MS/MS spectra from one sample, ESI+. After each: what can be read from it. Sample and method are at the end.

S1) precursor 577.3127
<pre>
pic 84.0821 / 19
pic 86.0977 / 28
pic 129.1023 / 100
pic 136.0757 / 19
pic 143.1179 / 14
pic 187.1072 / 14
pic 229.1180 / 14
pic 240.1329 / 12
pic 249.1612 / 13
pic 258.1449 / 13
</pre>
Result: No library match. Formula: undetermined. Small ions: 129.1023 C6H13N2O+. RT = 3.8 min

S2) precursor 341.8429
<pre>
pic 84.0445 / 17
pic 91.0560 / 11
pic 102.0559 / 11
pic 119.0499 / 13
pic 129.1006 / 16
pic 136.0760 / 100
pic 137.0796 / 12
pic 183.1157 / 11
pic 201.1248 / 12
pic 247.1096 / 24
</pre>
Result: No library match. Formula: undetermined. Small ions: 136.0760 C8H10NO+, 84.0445 C4H6NO+. Commonly read as 136.0760 (tyrosine immonium), 84.0445 (glutamate or glutamine fragment), though other structures fit. RT = 0.9 min

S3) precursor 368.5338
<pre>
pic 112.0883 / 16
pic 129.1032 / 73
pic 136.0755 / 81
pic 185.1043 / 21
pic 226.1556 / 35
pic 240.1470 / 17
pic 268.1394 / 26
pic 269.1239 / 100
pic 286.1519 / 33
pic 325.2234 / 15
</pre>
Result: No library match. Formula: undetermined. Small ions: 129.1032 C6H13N2O+. RT = 2.9 min

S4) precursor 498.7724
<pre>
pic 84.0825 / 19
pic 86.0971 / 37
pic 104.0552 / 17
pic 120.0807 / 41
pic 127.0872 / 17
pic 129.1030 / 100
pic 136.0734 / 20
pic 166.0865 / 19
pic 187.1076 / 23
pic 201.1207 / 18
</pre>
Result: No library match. Formula: undetermined. Small ions: 129.1030 C6H13N2O+, 127.0872 C6H11N2O+, 120.0807 C8H10N+, 86.0971 C5H12N+. Commonly read as 120.0807 (phenylalanine immonium), 86.0971 (leucine or isoleucine immonium), though other structures fit. RT = 3.6 min

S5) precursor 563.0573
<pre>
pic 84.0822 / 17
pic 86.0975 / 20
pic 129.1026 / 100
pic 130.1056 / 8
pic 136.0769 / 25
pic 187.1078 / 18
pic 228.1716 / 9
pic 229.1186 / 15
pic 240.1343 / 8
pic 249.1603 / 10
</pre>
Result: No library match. Formula: undetermined. Small ions: 129.1026 C6H13N2O+. RT = 3.8 min

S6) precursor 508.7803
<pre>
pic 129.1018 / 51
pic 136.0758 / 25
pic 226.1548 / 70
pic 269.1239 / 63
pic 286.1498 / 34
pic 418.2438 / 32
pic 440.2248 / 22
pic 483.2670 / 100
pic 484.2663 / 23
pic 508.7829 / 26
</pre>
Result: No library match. Formula: undetermined. Small ions: 136.0758 C8H10NO+. Commonly read as 136.0758 (tyrosine immonium), though other structures fit. RT = 3.0 min

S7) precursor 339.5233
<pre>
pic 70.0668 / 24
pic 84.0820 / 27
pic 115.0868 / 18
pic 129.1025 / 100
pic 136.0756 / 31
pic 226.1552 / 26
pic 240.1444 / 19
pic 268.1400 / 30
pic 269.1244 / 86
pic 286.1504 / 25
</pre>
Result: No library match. Formula: undetermined. Small ions: 129.1025 C6H13N2O+, 115.0868 C5H11N2O+. RT = 3.0 min

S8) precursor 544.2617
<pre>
pic 199.1079 / 50 <C9H15N2O3+>
pic 200.1109 / 9
pic 227.1023 / 60 <C10H15N2O4+>
pic 241.0806 / 7
pic 259.0922 / 38 <C10H15N2O6+>
pic 277.0993 / 16 <C5H17N4O9+>
pic 356.1408 / 7 <C10H22N5O9+>
pic 374.1564 / 100 <C15H24N3O8+>
pic 375.1612 / 17
pic 445.1935 / 9 <C18H29N4O9+ loss of C5H9NO>
</pre>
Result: Tentatively CC(NC(=O)C(N)C(C)C)C(=O)N1CCCC1C(=O)NC(CCC(=O)O)C(=O)NC(CCC(=O)O)C(=O)O or a related isomer (C23H37N5O10, [M+H]+). Likely class: Polypeptides. Confidence 0.62. RT = 0.7 min.
Chance of each structure for C23H37N5O10 [M+H]+: CC(NC(=O)C(N)C(C)C)C(=O)N1CCCC1C(=O)NC(CCC(=O)O)C(=O)NC(CCC(=O)O)C(=O)O: 0.62; CC(N)C(=O)NC(C(=O)N1CCCC1C(=O)NC(CCC(=O)O)C(=O)NC(CCC(=O)O)C(=O)O)C(C)C (in silico): 0.04; other: 0.34

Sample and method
Source given for the study: food metagenome
MS platform: maXis
Sample metadata: extract: ethanol-water (19:1); material: Shrimp_cooked_NS_as_to_cooking_method; method: C18 reverse phase UHPLC, ESI positive, Bruker maXis impact HD; setting: solid material, frozen
Project: GFOP - Food - Beverage - Data set 1
Accession: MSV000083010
